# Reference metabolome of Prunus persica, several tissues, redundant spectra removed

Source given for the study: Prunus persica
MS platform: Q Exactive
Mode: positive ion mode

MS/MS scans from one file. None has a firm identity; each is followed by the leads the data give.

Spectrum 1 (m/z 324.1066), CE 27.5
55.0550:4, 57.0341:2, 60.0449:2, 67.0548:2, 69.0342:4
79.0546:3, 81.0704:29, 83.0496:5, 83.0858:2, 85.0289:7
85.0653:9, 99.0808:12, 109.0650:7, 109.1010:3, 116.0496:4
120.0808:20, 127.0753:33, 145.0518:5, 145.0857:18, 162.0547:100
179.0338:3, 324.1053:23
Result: Precursor loses C6H10O5 to 162.0547. Small ions: 127.0753 C7H11O2+, 120.0808 C8H10N+, 109.0650 C7H9O+, 99.0808 C6H11O+, 85.0653 C5H9O+, 85.0289 C4H5O2+, 81.0704 C6H9+. Often a marker: 120.0808 (phenylalanine immonium); isomers are possible. Ranked ion formulas (unconfirmed): C15H18NO7+ (score 0.35, explains 93%). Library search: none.

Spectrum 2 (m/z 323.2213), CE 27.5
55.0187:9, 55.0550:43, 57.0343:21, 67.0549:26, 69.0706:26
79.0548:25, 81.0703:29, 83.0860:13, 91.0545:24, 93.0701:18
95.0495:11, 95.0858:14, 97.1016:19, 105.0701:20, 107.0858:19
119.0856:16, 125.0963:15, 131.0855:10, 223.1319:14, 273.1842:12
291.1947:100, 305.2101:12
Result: A weak lead: FA 18:4;O2 methyl ester, C19H30O4, [M+H]+. Estimated probability 0.68.
Peak formulas, by exact mass: 291.1947 C18H27O3+ | 273.1842 C18H25O2+ | 131.0855 C10H11+ | 125.0963 C8H13O+ | 119.0856 C9H11+ | 107.0858 C8H11+ | 105.0701 C8H9+ | 97.1016 C7H13+ | 95.0858 C7H11+ | 95.0495 C6H7O+ | 93.0701 C7H9+ | 91.0545 C7H7+ | 83.0860 C6H11+ | 81.0703 C6H9+ | 79.0548 C6H7+ | 69.0706 C5H9+ | 67.0549 C5H7+ | 57.0343 C3H5O+ | 55.0550 C4H7+ | 55.0187 C3H3O+

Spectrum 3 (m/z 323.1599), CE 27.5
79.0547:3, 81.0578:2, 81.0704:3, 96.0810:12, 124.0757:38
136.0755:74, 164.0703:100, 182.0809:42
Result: Best ion formula, uncertain: C16H23N2O5+. Estimated probability 0.51.
Peak formulas, by exact mass: 182.0809 C9H12NO3+ | 164.0703 C9H10NO2+ | 136.0755 C8H10NO+ | 124.0757 C7H10NO+ | 96.0810 C6H10N+

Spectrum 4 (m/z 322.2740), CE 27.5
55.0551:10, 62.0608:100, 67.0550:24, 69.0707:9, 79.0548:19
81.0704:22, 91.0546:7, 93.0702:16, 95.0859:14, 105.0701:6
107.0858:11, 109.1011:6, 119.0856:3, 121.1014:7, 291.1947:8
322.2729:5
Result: A weak lead: NAE 18:3, C20H35NO2, [M+H]+. Estimated probability 0.96.
Peak formulas, by exact mass: 322.2729 C20H36NO2+ (precursor) | 121.1014 C9H13+ | 109.1011 C8H13+ | 107.0858 C8H11+ | 105.0701 C8H9+ | 95.0859 C7H11+ | 93.0702 C7H9+ | 91.0546 C7H7+ | 81.0704 C6H9+ | 79.0548 C6H7+ | 69.0707 C5H9+ | 67.0550 C5H7+ | 62.0608 C2H8NO+ | 55.0551 C4H7+

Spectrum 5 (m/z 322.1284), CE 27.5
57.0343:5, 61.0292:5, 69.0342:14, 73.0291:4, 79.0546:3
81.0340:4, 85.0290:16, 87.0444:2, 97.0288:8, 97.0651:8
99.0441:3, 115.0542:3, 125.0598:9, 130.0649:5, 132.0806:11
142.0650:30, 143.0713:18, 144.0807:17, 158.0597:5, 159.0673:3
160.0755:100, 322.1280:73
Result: Likely formula C16H19NO6 ([M+H]+, ion C16H20NO6+). Estimated probability 0.86.
Peak formulas, by exact mass: 322.1280 C16H20NO6+ (precursor) | 160.0755 C10H10NO+ | 158.0597 C10H8NO+ | 144.0807 C10H10N+ | 143.0713 C7H11O3+ | 142.0650 C10H8N+ | 132.0806 C9H10N+ | 130.0649 C9H8N+ | 125.0598 C7H9O2+ | 97.0651 C6H9O+ | 97.0288 C5H5O2+ | 85.0290 C4H5O2+ | 73.0291 C3H5O2+ | 69.0342 C4H5O+ | 61.0292 C2H5O2+ | 57.0343 C3H5O+

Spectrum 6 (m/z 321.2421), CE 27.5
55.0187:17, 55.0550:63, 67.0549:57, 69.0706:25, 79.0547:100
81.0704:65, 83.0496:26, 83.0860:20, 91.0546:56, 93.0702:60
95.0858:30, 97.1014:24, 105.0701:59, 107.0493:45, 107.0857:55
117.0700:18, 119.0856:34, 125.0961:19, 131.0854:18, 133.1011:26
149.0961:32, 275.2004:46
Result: Likely formula C20H32O3 ([M+H]+, ion C20H33O3+). Estimated probability 0.74.
Peak formulas, by exact mass: 275.2004 C18H27O2+ | 149.0961 C10H13O+ | 133.1011 C10H13+ | 131.0854 C10H11+ | 125.0961 C8H13O+ | 119.0856 C9H11+ | 117.0700 C9H9+ | 107.0857 C8H11+ | 107.0493 C7H7O+ | 105.0701 C8H9+ | 97.1014 C7H13+ | 95.0858 C7H11+ | 93.0702 C7H9+ | 91.0546 C7H7+ | 83.0860 C6H11+ | 83.0496 C5H7O+ | 81.0704 C6H9+ | 79.0547 C6H7+ | 69.0706 C5H9+ | 67.0549 C5H7+ | 55.0550 C4H7+ | 55.0187 C3H3O+

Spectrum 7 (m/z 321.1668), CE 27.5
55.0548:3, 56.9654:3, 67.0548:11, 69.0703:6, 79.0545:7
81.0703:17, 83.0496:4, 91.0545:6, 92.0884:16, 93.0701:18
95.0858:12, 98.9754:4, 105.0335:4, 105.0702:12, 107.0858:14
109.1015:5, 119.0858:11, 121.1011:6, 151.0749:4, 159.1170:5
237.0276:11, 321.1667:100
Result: Best ion formula, uncertain: C16H26NaO5+. This spectrum alone may not be enough to confirm it. Estimated probability 0.74.
Peak formulas, by exact mass: 321.1667 C16H26NaO5+ (precursor) | 159.1170 C12H15+ | 151.0749 C9H11O2+ | 121.1011 C9H13+ | 119.0858 C9H11+ | 109.1015 C8H13+ | 107.0858 C8H11+ | 105.0702 C8H9+ | 105.0335 C7H5O+ | 95.0858 C7H11+ | 93.0701 C7H9+ | 91.0545 C7H7+ | 83.0496 C5H7O+ | 81.0703 C6H9+ | 79.0545 C6H7+ | 69.0703 C5H9+ | 67.0548 C5H7+ | 55.0548 C4H7+
Ranked candidates for C16H26O5 [M+Na]+: CC1CCC2C(C)C(O)OC3OC4(C)CCC1C32COO4 (0.06) | Artemether, COC1OC2OC3(C)CCC4C(C)CCC(C1C)C24OO3 (0.04) | not listed (0.90)

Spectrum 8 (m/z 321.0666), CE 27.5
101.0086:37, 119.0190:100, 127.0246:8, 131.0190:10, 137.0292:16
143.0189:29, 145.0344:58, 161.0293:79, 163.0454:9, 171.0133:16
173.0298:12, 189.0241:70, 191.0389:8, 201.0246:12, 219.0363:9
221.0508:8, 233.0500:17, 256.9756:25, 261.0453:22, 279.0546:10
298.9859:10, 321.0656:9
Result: Precursor loses C2H4O2 to 261.0453, C5H8O4 to 189.0241, C6H8O6 to 145.0344. No formula scored well. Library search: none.
